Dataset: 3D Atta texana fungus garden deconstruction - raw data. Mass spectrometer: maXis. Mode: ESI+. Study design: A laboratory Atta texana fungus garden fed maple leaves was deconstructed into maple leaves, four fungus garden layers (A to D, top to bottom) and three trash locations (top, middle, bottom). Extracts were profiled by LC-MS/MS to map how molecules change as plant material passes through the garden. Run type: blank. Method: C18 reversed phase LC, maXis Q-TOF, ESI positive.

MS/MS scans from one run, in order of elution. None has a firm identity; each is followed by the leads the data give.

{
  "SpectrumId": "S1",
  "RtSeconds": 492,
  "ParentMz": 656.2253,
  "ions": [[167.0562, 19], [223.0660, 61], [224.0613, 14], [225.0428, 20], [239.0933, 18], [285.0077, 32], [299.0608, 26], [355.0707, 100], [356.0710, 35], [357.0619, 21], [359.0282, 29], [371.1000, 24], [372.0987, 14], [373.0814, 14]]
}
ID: Likely siloxane background ion.

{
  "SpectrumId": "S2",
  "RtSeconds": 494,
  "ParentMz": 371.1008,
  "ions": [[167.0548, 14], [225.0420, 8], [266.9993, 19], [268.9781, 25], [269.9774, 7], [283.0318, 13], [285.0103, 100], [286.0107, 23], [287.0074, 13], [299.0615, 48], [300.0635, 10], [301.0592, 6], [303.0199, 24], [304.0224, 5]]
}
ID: Likely siloxane background ion.

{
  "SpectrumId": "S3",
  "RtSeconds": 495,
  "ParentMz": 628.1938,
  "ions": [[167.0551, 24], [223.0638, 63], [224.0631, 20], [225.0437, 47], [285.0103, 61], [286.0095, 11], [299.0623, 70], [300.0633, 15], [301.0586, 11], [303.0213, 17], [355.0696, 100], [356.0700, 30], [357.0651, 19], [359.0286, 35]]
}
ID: Likely siloxane background ion.

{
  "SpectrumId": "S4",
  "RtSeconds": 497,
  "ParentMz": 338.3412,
  "ions": [[102.0916, 4, "C5H12NO+"], [224.1256, 3], [256.2634, 100, "C16H34NO+ (C6H10 lost)"], [257.2686, 16], [338.3429, 14, "C22H44NO+ precursor"]]
}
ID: Likely N-cyclohexylhexadecanamide, CCCCCCCCCCCCCCCC(=O)NC1CCCCC1 or a close isomer (C22H43NO, [M+H]+). Likely class: Fatty Acyls.
Ranked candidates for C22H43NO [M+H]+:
  74% N-cyclohexylhexadecanamide, CCCCCCCCCCCCCCCC(=O)NC1CCCCC1
  26% not listed

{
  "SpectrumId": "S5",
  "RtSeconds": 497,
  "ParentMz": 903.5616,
  "ions": [[503.2448, 14], [537.2493, 28, "C32H33N4O4+"], [538.2556, 43], [539.2568, 16], [565.2453, 38, "C33H33N4O5+"], [566.2495, 18], [581.2726, 13, "C34H37N4O5+"], [607.2553, 16, "C35H35N4O6+"], [624.2609, 10], [625.2649, 100, "C35H37N4O7+"], [626.2722, 36, "C35H38N4O7+•"], [627.2718, 10], [885.5519, 14, "C55H73N4O6+ (H2O lost)"], [903.5646, 57, "C55H75N4O7+ precursor"]]
}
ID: Ion formula probably C55H75N4O7+. This scan alone may not settle the call.

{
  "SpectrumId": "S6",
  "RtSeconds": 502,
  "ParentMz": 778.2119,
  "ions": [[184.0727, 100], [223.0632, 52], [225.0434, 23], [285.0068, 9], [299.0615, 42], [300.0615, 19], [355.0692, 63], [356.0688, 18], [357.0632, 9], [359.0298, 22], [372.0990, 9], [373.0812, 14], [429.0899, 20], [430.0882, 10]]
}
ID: Likely siloxane background ion.

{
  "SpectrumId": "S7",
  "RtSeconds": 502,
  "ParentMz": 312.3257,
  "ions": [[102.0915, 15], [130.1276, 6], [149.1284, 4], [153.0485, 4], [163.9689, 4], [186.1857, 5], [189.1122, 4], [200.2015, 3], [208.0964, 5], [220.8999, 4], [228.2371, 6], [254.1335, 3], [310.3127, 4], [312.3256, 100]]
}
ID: Ion formula probably C20H42NO+.

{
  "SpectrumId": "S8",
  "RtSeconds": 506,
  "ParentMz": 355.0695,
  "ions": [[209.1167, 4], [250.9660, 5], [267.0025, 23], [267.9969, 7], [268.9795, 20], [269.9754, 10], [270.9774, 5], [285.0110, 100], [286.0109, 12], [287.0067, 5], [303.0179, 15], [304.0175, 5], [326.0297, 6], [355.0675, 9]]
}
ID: Likely siloxane background ion.

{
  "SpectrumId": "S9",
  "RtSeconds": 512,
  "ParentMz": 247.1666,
  "ions": [[107.0586, 17], [123.0801, 6], [124.0867, 100, "C6H10N3+"], [125.0915, 12], [148.0836, 28], [149.0921, 9], [166.1034, 8], [188.0762, 6], [230.1389, 7, "C12H16N5+ (NH3 lost)"], [244.2346, 5]]
}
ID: Ion formula probably C12H19N6+. This scan alone may not settle the call.

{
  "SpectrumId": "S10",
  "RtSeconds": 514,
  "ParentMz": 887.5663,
  "ions": [[531.2374, 14, "C33H31N4O3+"], [532.2410, 5], [549.2473, 12, "C33H33N4O4+"], [559.2325, 12, "C34H31N4O4+"], [560.2361, 4], [591.2587, 100, "C35H35N4O5+"], [592.2611, 37], [593.2645, 9], [608.2626, 16, "C35H36N4O6+•"], [609.2698, 51, "C35H37N4O6+"], [610.2728, 17], [869.5570, 8, "C55H73N4O5+ (H2O lost)"], [870.5598, 4], [887.5662, 13, "C55H75N4O6+ precursor"]]
}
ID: Ion formula probably C55H75N4O6+. This ion alone may not settle the call.

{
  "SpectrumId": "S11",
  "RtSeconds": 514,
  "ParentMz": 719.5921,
  "ions": [[184.0647, 7], [189.1637, 12, "C14H21+"], [191.1783, 7, "C14H23+"], [237.0693, 12], [239.0697, 8, "C15H11O3+"], [263.2416, 9], [359.0288, 8], [423.3632, 44], [575.5081, 22, "C40H65NO+•"], [576.4997, 7, "C36H66NO4+"], [701.5815, 100, "C43H77N2O5+ (H2O lost)"], [702.5872, 49], [703.5914, 13], [719.5911, 59, "C43H79N2O6+ precursor"]]
}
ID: Ion formula probably C43H79N2O6+.

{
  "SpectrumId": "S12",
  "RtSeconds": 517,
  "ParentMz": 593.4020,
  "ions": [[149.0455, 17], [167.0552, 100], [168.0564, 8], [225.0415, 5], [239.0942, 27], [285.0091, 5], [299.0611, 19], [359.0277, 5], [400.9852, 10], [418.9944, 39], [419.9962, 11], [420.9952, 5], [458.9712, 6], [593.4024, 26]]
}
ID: Likely siloxane background ion.

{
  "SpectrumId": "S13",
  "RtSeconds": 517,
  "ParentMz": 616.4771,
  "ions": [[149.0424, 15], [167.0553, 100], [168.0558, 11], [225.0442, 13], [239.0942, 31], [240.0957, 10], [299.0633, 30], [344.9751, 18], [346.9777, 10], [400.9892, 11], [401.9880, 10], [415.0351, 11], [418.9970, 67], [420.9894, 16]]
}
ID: Likely siloxane background ion.

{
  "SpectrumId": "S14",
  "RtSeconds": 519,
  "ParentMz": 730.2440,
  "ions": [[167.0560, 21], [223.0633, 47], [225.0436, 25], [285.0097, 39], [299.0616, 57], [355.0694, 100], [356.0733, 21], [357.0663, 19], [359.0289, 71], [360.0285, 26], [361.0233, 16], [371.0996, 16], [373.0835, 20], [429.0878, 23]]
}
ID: Likely siloxane background ion.

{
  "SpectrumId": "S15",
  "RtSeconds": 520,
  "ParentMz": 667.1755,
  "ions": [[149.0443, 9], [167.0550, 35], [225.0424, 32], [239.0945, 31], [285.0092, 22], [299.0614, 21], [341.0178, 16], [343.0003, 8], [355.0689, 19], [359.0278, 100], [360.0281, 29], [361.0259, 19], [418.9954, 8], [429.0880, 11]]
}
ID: Likely siloxane background ion.

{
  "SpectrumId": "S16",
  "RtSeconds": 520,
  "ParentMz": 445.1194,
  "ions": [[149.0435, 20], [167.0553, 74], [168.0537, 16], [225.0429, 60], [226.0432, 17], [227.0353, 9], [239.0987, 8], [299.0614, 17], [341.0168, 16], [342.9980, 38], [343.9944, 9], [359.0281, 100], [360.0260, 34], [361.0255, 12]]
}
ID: Likely siloxane background ion.

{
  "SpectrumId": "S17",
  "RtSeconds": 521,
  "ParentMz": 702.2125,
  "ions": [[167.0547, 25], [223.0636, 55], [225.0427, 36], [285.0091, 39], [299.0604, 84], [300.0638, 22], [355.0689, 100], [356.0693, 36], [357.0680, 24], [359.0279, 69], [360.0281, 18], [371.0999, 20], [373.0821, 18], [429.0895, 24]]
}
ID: Likely siloxane background ion.

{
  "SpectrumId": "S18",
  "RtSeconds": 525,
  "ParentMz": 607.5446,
  "ions": [[109.0994, 44], [119.0862, 27, "C9H11+"], [121.1027, 26], [135.1172, 50, "C10H15+"], [147.1160, 35, "C11H15+"], [175.1487, 39, "C13H19+"], [189.1630, 85, "C14H21+"], [191.1777, 100], [201.1626, 39, "C15H21+"], [203.1798, 74, "C15H23+"], [215.1791, 56, "C16H23+"], [217.1969, 41], [245.2277, 29], [407.3678, 38, "C30H47+"]]
}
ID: Likely formula C42H70O2 ([M+H]+, ion C42H71O2+).

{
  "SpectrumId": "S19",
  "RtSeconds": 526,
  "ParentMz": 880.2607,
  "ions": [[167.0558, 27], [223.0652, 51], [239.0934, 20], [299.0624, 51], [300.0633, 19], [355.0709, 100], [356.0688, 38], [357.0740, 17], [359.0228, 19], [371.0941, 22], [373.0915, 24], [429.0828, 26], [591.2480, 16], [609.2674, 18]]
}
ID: Likely siloxane background ion. This scan alone may not settle the call.

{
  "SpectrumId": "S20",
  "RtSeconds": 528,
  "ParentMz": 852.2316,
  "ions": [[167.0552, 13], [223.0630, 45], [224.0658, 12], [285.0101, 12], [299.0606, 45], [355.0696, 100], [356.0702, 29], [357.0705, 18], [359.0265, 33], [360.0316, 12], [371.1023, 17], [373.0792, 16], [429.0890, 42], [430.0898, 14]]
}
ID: Likely siloxane background ion.

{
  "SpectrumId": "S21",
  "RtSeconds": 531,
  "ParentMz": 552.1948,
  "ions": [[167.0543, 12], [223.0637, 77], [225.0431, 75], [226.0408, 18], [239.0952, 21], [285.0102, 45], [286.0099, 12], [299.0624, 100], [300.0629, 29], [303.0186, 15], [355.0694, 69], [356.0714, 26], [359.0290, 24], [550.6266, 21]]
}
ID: Likely siloxane background ion.

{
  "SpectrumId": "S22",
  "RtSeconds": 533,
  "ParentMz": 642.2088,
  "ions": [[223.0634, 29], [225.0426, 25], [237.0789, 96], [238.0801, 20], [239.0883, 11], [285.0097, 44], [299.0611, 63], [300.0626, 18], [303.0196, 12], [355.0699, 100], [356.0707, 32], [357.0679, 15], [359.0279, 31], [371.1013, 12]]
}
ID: Likely siloxane background ion.

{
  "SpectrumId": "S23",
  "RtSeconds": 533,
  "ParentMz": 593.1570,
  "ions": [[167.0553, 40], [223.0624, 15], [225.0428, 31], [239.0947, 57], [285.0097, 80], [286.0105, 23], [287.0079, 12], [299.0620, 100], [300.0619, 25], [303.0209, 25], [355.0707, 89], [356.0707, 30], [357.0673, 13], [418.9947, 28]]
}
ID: Likely siloxane background ion.

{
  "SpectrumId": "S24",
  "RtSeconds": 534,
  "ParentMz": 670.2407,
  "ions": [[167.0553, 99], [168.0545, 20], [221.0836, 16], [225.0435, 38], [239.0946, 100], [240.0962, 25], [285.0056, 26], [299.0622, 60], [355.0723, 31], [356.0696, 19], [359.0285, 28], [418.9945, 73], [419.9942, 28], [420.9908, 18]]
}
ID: Likely siloxane background ion.

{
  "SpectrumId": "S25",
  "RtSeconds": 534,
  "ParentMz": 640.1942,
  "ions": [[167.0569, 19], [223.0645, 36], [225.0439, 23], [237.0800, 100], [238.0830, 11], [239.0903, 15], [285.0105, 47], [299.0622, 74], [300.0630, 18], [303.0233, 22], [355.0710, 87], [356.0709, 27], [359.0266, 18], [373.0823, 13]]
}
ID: Likely siloxane background ion.

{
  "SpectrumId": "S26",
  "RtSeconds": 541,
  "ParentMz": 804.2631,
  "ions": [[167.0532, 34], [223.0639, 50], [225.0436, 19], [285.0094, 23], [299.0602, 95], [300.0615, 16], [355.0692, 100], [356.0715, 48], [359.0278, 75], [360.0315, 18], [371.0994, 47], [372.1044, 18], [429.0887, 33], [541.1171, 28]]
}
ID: Likely siloxane background ion.

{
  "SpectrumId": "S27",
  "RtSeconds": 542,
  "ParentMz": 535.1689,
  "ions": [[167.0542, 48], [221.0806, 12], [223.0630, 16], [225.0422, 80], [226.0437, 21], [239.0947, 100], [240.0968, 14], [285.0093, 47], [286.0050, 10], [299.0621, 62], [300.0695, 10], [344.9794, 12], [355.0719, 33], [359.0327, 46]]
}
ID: Likely siloxane background ion.

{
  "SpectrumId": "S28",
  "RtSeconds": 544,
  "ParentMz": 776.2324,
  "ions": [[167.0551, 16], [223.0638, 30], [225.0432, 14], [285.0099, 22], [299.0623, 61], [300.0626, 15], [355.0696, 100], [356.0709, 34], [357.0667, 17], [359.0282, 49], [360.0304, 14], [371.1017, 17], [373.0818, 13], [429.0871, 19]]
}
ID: Likely siloxane background ion.

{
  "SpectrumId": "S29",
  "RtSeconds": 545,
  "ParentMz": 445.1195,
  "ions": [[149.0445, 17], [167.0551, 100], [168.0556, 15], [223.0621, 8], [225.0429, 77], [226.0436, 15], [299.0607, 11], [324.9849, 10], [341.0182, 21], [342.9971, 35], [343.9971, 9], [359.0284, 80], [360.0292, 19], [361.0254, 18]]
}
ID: Likely siloxane background ion.
